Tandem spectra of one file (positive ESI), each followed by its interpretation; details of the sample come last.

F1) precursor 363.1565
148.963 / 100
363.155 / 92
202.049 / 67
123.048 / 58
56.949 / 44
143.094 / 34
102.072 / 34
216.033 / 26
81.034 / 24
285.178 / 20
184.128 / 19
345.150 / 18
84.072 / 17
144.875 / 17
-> Tentative composition C21H24NaO4+. Another ion of the same compound would help confirm this. Much of the strong signal is not assigned to this ion. It comes off at 12.9 min.

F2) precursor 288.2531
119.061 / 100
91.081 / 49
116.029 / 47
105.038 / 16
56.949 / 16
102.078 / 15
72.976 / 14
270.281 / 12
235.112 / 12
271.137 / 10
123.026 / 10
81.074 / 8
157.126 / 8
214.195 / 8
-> Tentative composition C16H34NO3+. Much of the strong signal is not assigned to this ion. It comes off at 12.9 min.

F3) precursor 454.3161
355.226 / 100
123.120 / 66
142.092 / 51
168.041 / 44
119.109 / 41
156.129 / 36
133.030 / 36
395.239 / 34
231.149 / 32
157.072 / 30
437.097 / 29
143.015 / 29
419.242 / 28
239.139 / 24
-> Tentative composition C25H44NO6+. A better scan would help confirm this. Much of the strong signal is not assigned to this ion. It comes off at 12.9 min.

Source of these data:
Organism: Homo sapiens
Instrument: Orbitrap Eclipse
Study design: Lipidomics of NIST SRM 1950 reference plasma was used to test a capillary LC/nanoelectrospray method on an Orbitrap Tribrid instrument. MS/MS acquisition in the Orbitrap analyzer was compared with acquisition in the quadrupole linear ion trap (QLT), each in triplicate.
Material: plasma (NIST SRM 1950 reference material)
Method: MS/MS in quadrupole linear ion trap
Project: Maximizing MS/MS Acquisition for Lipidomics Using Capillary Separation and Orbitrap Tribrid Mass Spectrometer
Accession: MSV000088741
